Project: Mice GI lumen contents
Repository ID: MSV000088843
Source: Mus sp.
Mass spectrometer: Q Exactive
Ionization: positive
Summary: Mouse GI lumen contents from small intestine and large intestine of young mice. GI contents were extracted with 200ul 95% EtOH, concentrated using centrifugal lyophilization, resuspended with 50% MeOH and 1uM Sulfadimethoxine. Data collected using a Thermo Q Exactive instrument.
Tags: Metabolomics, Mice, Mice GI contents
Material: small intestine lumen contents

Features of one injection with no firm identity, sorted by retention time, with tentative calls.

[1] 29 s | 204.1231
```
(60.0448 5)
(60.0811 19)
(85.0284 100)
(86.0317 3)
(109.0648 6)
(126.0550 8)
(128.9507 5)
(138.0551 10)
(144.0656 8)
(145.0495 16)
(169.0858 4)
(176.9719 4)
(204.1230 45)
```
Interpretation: Tentatively Acetylcarnitine, CC(=O)OC(CC(=O)O)C[N+](C)(C)C or a related isomer (C9H18NO4, [M]+). Confidence 0.57.
Assigned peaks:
- 60.0448 = C2H6NO+
- 60.0811 = C3H10N+
- 85.0284 = C4H5O2+
- 109.0648 = C7H9O+ (C2H9NO3 lost)
- 126.0550 = C6H8NO2+ (C3H10O2 lost)
- 138.0551 = C7H8NO2+ (C2H10O2 lost)
- 144.0656 = C6H10NO3+ (C3H8O lost)
- 145.0495 = C6H9O4+ (C3H9N lost)
- 204.1230 = C9H18NO4+ (precursor)
Ranked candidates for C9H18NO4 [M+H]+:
- Acetylcarnitine, CC(=O)OC(CC(=O)O)C[N+](C)(C)C (0.30)
- other (0.70)

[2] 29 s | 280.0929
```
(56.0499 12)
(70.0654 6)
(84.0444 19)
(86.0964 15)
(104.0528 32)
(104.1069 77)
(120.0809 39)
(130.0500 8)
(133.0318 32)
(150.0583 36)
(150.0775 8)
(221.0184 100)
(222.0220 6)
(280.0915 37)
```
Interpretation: [M+Na]+ of C8H20NO6P; best candidate, uncertain: Glycero-3-phosphocholine, C[N+](C)(C)CCOP(=O)([O-])OCC(O)CO. Class: Glycerophospholipids. Confidence 0.67.
Assigned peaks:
- 56.0499 = C3H6N+
- 70.0654 = C4H8N+
- 84.0444 = C4H6NO+
- 86.0964 = C5H12N+
- 104.1069 = C5H14NO+
- 120.0809 = C8H10N+
- 130.0500 = C5H8NO3+
- 221.0184 = C5H11NaO6P+ (C3H9N lost)
- 280.0915 = C8H20NNaO6P+ (precursor)
Ranked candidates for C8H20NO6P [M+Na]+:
- Glycero-3-phosphocholine, C[N+](C)(C)CCOP(=O)([O-])OCC(O)CO (0.67)
- beta-glycerylphosphocholine, C[N+](C)(C)CCOP(=O)([O-])OC(CO)CO (0.13)
- other (0.20)

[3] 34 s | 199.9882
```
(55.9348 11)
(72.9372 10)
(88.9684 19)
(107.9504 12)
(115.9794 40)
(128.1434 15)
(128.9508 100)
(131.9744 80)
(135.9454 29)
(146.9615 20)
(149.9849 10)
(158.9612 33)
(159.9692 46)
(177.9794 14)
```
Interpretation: Reads as inorganic or metal-containing ion. Confidence 0.80.

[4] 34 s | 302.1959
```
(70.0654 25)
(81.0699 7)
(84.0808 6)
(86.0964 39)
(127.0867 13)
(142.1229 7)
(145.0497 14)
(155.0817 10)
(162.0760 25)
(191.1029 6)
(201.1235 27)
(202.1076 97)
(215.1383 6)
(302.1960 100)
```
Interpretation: Tentative composition C15H28NO5+. Confidence 0.61.
Assigned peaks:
- 70.0654 = C4H8N+
- 81.0699 = C6H9+
- 84.0808 = C5H10N+
- 86.0964 = C5H12N+
- 142.1229 = C8H16NO+
- 145.0497 = C6H9O4+
- 162.0760 = C6H12NO4+
- 202.1076 = C9H16NO4+
- 302.1960 = C15H28NO5+ (precursor)
Ranked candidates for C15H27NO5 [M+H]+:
- CC1(C)CC(O)CC(C)(C)N1CCOC(=O)CCC(=O)O (0.20)
- CC1(C)CC(O)CC(C)(C)N1C(CCCC(=O)O)C(=O)O (in silico) (0.09)
- CC1(C)CC(O)CC(C)(C)N1CCOC(=O)CCOC=O (0.04)
- other (0.67)

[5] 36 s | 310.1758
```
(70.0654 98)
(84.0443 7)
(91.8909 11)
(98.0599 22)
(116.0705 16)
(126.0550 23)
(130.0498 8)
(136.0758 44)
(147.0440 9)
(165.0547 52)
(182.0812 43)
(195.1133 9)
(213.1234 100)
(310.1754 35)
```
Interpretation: [M+H]+ of C15H23N3O4; probably Pro-Pro-Pro, O=C(O)C1CCCN1C(=O)C1CCCN1C(=O)C1CCCN1 or a near isomer. Class: Polypeptides. Confidence 0.74.
Assigned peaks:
- 70.0654 = C4H8N+
- 84.0443 = C4H6NO+
- 98.0599 = C5H8NO+
- 116.0705 = C5H10NO2+
- 126.0550 = C6H8NO2+
- 130.0498 = C5H8NO3+
- 136.0758 = C8H10NO+
- 147.0440 = C9H7O2+
- 165.0547 = C9H9O3+
- 182.0812 = C9H12NO3+
- 195.1133 = C10H15N2O2+
- 213.1234 = C10H17N2O3+ (C5H7NO lost)
- 310.1754 = C15H24N3O4+ (precursor)
Ranked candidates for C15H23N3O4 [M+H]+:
- Pro-Pro-Pro, O=C(O)C1CCCN1C(=O)C1CCCN1C(=O)C1CCCN1 (0.74)
- other (0.26)

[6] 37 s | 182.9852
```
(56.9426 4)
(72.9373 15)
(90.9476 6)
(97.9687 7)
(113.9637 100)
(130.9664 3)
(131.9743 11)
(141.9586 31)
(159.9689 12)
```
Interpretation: Reads as inorganic or metal-containing ion. Confidence 0.80.

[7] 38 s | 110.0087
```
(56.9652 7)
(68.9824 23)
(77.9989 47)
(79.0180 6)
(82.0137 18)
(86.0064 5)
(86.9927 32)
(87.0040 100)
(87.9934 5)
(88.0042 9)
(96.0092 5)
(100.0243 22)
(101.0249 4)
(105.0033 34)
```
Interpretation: Probably not a sample metabolite as such: magnesium adduct ion, MgC3H4NO2+. Confidence 0.96.

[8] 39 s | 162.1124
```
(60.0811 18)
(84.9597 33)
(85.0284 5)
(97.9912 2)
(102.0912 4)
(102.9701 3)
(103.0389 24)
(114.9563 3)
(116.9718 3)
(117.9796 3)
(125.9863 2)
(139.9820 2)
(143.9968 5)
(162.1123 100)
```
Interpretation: The ion is C7H16NO3+. Class: Organonitrogen compounds. Confidence 1.00.
Assigned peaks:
- 60.0811 = C3H10N+
- 85.0284 = C4H5O2+ (C3H11NO lost)
- 102.0912 = C5H12NO+ (C2H4O2 lost)
- 103.0389 = C4H7O3+ (C3H9N lost)
- 162.1123 = C7H16NO3+ (precursor)
